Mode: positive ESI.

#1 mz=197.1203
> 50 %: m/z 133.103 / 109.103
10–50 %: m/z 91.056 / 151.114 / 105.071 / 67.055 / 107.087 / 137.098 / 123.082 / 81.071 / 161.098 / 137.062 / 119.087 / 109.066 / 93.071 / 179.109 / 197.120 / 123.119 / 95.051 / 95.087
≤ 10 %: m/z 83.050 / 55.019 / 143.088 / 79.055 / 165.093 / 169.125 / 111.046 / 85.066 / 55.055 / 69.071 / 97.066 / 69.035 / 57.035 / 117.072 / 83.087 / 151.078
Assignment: Neutral losses: 2 H2O to 161.098, CH2O2 to 151.114, C2H4O2 to 137.098, CH2O2 + H2O to 133.103. RT = 6.7 min

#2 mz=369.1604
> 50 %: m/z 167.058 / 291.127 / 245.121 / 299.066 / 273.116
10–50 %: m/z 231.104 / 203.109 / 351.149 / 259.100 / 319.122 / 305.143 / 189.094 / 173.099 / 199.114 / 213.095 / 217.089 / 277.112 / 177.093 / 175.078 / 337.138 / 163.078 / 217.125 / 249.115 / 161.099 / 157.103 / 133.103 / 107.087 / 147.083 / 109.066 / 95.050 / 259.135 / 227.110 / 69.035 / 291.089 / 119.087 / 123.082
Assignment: Neutral losses: H2O to 351.149, CH2O2 + H2O to 305.143. RT = 6.5 min

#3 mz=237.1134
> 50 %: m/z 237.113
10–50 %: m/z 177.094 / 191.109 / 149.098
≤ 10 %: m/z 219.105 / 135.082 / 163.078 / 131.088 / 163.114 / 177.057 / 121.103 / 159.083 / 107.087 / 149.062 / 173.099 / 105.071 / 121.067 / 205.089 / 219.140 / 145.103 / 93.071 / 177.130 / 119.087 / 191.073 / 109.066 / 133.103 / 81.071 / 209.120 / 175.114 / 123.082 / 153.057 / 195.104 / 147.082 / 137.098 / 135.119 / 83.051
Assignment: Neutral losses: C5H8O4 to 105.071. RT = 6.5 min

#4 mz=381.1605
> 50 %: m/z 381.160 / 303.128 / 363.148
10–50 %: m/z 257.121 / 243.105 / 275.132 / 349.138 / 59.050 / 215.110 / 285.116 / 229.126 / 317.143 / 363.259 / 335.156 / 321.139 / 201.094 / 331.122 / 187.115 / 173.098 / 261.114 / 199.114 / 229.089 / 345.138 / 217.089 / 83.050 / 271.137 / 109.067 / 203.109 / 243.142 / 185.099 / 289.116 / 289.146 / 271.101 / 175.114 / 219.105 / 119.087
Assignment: Reads as calcium adduct ion (CaC15H32NO5Cl+). (p = 0.62). RT = 6.7 min

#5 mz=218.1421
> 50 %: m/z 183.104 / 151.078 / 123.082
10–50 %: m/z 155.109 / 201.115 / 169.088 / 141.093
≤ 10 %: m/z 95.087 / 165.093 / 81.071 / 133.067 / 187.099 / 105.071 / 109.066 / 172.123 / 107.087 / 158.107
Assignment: Neutral losses: NH3 to 201.115, H2O + NH3 to 183.104. RT = 6.4 min

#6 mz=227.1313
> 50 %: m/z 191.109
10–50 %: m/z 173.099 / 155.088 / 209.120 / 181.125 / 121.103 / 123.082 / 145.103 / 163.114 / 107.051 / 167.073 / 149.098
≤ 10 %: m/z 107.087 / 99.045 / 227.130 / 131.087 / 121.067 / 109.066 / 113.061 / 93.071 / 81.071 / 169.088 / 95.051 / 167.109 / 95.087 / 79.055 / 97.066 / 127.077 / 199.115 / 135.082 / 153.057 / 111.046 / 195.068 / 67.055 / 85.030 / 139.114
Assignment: Neutral losses: H2O to 209.120, 2 H2O to 191.109, CH2O2 to 181.125, 3 H2O to 173.099. RT = 6.5 min

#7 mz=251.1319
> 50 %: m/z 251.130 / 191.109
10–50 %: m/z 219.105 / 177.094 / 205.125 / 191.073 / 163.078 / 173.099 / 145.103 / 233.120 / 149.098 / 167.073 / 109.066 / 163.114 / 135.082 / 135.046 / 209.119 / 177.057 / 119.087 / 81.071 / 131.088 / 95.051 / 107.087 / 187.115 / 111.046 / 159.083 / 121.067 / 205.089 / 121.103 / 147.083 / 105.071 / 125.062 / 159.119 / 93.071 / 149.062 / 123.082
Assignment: Neutral losses: CH4O to 219.105, CH2O2 to 205.125, C2H6O to 205.089, CH2O2 + H2O to 187.115. RT = 6.8 min

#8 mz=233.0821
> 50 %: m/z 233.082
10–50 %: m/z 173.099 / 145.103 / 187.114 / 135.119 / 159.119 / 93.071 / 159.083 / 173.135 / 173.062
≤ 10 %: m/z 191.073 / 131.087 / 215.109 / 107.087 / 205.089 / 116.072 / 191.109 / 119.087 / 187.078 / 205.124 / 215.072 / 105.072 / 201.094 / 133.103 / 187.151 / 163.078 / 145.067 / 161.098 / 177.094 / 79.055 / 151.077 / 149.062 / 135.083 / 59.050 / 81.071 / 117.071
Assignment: Neutral losses: H2O to 215.072, C2H4O2 to 173.062, C2H2O3 to 159.083. RT = 6.5 min

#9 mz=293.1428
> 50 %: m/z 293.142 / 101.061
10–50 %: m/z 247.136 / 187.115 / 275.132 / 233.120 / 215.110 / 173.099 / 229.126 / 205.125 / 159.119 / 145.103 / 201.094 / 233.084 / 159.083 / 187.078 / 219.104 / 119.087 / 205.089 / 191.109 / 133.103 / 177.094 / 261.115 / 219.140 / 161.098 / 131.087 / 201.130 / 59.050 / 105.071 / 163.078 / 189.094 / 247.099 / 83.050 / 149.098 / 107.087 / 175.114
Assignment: Neutral losses: H2O to 275.132, CH2O2 to 247.136, CH2O2 + H2O to 229.126. RT = 6.7 min

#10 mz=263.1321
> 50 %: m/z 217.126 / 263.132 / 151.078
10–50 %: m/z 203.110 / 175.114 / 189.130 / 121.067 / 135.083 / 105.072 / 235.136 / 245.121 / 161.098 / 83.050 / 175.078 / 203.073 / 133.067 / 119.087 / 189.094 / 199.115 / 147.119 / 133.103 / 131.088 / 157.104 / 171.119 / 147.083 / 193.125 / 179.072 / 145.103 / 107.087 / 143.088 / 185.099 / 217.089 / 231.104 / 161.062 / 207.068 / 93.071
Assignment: Neutral losses: H2O to 245.121, CH2O2 to 217.126, C2H6O to 217.089, CH2O2 + H2O to 199.115. RT = 6.9 min

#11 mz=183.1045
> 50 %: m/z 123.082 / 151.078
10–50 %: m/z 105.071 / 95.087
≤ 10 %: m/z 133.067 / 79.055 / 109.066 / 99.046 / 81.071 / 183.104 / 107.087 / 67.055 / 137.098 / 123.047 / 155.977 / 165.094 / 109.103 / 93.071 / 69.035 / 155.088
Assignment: Neutral losses: CH4O to 151.078, C2H4O2 to 123.082. RT = 6.7 min

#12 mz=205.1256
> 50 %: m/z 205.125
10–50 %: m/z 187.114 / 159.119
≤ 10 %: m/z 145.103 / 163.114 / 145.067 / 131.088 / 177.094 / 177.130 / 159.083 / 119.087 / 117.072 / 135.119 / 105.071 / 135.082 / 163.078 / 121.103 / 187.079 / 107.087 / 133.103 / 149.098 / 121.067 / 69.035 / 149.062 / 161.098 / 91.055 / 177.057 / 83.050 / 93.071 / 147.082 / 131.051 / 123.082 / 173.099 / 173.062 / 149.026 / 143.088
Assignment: Neutral losses: H2O to 187.114, C2H2O to 163.114, CH2O2 to 159.119, C2H4O2 to 145.103. RT = 6.7 min

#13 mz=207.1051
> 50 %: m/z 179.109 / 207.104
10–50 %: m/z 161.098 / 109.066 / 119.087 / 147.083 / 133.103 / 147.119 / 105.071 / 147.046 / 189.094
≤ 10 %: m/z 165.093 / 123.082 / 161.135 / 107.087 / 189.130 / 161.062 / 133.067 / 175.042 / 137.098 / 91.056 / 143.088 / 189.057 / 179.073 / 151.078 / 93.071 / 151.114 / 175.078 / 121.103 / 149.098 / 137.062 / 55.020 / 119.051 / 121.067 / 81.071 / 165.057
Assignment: Tentative composition C9H19O3S+. The call may need more than this one scan. (p = 0.56). RT = 6.7 min.
Chance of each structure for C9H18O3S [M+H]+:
C[S+]([O-])CCCCCCCC(=O)O (in silico) (0.12)
other (0.88)
Assigned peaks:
m/z 207.104 C9H19O3S+ (precursor)
m/z 189.094 C9H17O2S+
m/z 179.109 C8H19O2S+
m/z 179.073 C7H15O3S+
m/z 175.078 C8H15O2S+
m/z 165.093 C7H17O2S+
m/z 161.098 C8H17OS+
m/z 161.062 C7H13O2S+
m/z 151.078 C6H15O2S+
m/z 147.083 C7H15OS+
m/z 147.046 C6H11O2S+
m/z 143.088 C8H15S+

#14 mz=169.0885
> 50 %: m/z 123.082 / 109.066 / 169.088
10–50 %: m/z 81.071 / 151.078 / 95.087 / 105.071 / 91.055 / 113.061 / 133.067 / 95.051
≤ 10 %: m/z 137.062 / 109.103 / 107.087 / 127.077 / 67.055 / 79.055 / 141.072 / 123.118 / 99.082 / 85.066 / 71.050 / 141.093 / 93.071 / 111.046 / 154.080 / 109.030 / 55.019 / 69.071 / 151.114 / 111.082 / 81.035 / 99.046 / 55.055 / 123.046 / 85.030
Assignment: Neutral losses: H2O to 151.078, CH2O2 to 123.082, C2H4O2 to 109.066, CH2O2 + H2O to 105.071. RT = 6.5 min

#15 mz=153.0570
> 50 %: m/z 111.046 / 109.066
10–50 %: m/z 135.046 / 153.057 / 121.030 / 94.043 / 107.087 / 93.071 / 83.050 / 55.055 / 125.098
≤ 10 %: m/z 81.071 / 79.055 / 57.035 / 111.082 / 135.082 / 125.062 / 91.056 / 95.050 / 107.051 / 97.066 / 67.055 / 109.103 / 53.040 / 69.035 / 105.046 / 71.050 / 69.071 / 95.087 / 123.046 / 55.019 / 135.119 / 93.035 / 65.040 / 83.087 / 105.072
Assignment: Neutral losses: H2O to 135.046, CH4O to 121.030, C2H2O to 111.046, CO2 to 109.066. RT = 6.5 min

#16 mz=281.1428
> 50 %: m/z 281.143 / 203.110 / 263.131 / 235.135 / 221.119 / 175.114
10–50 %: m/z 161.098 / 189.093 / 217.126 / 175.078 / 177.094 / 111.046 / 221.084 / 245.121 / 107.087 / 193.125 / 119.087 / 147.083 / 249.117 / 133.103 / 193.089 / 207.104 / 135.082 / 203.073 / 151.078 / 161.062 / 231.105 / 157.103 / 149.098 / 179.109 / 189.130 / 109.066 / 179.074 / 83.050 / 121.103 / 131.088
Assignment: Neutral losses: H2O to 263.131, CH4O to 249.117, 2 H2O to 245.121. RT = 6.5 min

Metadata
Source given for the study: environmental samples
Method: laboratory 16
Material: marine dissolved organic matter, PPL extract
Extract: PPL solid-phase extraction
Dataset: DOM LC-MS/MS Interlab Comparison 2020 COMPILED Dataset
